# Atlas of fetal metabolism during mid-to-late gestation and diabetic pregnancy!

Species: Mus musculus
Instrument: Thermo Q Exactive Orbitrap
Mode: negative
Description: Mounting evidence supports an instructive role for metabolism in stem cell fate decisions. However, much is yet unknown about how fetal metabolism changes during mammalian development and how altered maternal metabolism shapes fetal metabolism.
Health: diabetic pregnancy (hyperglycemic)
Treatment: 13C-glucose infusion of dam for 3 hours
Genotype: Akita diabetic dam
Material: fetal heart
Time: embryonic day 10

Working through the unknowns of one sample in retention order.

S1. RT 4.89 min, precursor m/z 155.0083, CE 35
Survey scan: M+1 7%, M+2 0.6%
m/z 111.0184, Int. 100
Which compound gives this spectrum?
Ion formula C5H3N2O4-; adduct and structure open. A better scan would help confirm this.

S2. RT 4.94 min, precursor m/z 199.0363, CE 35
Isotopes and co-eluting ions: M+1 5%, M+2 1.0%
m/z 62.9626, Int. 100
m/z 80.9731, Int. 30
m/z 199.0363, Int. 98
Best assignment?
Tentative composition C5H12O6P-. Some main peaks are unassigned, so the spectrum may be mixed.

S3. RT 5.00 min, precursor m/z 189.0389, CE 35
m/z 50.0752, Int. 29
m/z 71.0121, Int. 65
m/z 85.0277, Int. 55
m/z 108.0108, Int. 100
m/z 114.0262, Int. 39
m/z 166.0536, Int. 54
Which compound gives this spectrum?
Tentative composition C7H9O6-. A better scan would help confirm this. Some main peaks are unassigned, so the spectrum may be mixed. The spectrum may be mixed.

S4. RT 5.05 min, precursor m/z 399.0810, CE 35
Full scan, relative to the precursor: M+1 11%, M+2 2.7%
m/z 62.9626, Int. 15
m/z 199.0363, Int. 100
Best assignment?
The ion at 199.0363 would be the monomer if this is a proton-bound dimer. Ranked ion formulas (unconfirmed): C21H20O4PS- (63% of fragment height).

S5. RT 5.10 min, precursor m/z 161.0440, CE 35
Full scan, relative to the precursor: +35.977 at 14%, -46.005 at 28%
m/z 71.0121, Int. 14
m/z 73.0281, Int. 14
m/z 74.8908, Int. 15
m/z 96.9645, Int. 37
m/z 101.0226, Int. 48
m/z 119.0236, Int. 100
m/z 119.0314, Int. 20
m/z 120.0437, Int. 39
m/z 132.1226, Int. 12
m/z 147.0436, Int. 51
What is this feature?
Tentative composition C6H9O5-. A better scan would help confirm this. Some main peaks are unassigned, so the spectrum may be mixed.

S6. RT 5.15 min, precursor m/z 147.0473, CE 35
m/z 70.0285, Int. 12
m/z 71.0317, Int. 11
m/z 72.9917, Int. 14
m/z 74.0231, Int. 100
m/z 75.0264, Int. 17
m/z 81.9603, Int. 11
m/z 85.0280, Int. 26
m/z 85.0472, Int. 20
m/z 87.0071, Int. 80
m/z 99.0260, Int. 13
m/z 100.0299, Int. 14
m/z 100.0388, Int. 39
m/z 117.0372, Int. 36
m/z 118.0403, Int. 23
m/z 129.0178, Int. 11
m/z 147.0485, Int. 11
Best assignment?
Losses from the precursor: CH2O to 117.0372. The spectrum may be mixed.

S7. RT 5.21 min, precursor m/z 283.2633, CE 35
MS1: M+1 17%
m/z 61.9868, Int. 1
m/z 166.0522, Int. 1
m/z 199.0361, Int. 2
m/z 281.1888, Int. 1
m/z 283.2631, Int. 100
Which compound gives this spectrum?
Ion formula C18H35O2-; adduct and structure open.

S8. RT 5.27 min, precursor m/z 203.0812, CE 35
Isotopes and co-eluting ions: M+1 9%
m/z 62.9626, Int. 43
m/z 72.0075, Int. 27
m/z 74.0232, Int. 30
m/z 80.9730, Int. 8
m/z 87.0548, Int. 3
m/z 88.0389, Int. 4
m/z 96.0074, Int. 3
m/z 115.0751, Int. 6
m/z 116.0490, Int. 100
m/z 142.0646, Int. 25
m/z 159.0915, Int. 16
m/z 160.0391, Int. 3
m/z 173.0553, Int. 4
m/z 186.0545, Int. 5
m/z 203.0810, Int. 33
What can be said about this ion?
Tentative composition C11H11N2O2-. The call may need more than this one scan. Some main peaks are unassigned, so the spectrum may be mixed.

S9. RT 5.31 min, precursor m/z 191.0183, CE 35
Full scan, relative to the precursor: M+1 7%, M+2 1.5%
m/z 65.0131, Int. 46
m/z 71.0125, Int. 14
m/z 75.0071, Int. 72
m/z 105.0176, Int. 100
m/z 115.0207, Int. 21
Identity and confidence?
Tentative composition C6H7O7-. A better scan would help confirm this. Some main peaks are unassigned, so the spectrum may be mixed.

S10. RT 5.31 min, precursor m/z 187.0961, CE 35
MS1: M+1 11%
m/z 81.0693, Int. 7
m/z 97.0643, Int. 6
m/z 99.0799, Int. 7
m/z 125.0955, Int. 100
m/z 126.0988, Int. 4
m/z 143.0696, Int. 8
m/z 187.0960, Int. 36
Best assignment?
Ion formula C9H15O4-; adduct and structure open. A better scan would help confirm this. Some main peaks are unassigned, so the spectrum may be mixed.

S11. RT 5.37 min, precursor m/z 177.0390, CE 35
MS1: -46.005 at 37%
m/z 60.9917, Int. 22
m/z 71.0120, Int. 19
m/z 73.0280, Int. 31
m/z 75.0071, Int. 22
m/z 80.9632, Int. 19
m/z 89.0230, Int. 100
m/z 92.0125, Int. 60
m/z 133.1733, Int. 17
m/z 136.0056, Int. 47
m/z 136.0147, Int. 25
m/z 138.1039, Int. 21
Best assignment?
Tentative composition C6H9O6-. This ion alone may not settle the call. Some main peaks are unassigned, so the spectrum may be mixed.

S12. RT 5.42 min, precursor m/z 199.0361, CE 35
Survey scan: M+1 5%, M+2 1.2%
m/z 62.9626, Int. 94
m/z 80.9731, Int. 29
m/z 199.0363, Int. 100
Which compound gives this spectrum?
Tentative composition C5H12O6P-. Some main peaks are unassigned, so the spectrum may be mixed.

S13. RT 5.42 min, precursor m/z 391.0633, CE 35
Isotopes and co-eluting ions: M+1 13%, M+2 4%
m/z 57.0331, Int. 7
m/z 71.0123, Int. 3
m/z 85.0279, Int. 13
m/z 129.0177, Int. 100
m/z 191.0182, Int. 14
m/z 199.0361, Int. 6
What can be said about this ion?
Ranked ion formulas (unconfirmed): C12H16N4O9P- (100% of fragment height).

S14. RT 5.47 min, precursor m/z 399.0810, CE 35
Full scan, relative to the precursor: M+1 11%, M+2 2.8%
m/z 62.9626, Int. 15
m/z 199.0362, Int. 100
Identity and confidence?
The ion at 199.0362 would be the monomer if this is a proton-bound dimer.

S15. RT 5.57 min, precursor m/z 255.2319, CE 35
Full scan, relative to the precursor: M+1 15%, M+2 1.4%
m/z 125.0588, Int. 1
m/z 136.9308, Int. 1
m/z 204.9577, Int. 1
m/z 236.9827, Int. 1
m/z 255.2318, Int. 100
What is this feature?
Tentative composition C16H31O2-.

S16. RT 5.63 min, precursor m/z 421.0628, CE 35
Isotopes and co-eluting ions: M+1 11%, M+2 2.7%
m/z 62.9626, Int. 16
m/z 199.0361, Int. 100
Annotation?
Ranked ion formulas (unconfirmed): C17H17N4O5S2- (73% of fragment height).

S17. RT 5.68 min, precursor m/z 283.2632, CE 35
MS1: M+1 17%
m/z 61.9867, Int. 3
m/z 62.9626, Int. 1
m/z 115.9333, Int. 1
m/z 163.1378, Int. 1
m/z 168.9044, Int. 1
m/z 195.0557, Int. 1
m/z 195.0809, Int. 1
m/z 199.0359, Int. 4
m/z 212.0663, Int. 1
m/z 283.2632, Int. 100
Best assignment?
Tentative composition C18H35O2-.

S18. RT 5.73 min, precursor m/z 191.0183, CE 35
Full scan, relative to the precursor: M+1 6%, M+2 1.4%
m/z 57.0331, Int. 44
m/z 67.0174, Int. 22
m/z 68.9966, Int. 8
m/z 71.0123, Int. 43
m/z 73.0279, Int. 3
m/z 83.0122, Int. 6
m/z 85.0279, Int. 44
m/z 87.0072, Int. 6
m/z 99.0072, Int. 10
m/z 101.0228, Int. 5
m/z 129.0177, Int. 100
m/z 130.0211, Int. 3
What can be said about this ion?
Tentative composition C6H7O7-. A better scan would help confirm this. Some main peaks are unassigned, so the spectrum may be mixed.

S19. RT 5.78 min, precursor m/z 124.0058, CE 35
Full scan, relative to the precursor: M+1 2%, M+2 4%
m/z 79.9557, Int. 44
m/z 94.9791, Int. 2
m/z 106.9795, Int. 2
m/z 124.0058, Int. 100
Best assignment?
Reads as inorganic or metal-containing ion. Estimated probability 0.80.

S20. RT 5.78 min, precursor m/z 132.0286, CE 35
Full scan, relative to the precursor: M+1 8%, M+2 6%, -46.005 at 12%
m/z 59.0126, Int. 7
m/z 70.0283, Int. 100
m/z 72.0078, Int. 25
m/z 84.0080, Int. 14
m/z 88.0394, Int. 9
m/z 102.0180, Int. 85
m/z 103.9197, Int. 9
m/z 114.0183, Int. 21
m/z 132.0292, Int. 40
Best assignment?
Losses from the precursor: H2O to 114.0183, CH2O to 102.0180, C2H4O2 to 72.0078.

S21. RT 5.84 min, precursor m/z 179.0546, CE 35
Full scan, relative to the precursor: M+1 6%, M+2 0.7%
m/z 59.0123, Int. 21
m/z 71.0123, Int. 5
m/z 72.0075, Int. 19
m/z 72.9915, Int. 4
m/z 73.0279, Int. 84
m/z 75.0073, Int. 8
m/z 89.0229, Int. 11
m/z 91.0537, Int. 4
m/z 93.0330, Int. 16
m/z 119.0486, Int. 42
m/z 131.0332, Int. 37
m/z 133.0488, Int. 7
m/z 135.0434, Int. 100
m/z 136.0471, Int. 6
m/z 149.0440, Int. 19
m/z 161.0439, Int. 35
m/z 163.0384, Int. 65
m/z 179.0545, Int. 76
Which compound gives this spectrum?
Losses from the precursor: H2O to 161.0439, CH2O to 149.0440.

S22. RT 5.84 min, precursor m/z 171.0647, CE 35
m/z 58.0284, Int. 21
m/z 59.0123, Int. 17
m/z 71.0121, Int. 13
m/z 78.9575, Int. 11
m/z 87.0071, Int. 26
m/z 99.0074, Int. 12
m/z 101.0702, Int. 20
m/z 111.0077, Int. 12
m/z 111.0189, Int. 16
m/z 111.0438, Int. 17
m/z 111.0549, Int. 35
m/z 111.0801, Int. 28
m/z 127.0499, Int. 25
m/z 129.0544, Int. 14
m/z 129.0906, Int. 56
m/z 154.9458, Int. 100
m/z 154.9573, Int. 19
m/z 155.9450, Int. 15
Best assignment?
Unknown. The spectrum may be mixed.

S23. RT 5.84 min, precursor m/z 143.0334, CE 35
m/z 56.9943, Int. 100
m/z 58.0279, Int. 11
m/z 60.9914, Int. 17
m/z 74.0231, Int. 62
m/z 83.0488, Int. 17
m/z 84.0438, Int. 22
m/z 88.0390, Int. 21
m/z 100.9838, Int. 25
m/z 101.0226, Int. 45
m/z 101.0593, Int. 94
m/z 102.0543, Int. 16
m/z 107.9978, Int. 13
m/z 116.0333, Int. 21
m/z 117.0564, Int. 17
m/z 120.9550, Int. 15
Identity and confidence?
Losses from the precursor: C2H2O to 101.0226. The spectrum may be mixed.

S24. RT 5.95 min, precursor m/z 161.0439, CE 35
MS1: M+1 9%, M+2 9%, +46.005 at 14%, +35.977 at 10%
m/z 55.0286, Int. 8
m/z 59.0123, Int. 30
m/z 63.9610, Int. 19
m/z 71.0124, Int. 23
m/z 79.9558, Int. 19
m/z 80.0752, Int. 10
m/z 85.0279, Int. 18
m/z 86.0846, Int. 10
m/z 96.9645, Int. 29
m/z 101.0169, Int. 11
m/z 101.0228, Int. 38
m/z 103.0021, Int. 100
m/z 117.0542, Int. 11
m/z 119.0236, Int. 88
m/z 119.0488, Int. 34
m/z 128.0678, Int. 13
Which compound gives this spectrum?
Losses from the precursor: CO2 to 117.0542, C2H4O2 to 101.0228.

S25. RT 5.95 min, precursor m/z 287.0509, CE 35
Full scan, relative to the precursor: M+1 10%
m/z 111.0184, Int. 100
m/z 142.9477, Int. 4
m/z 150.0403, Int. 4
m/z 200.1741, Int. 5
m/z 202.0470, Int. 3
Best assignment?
Tentative composition C10H11N2O8-. A better scan would help confirm this.
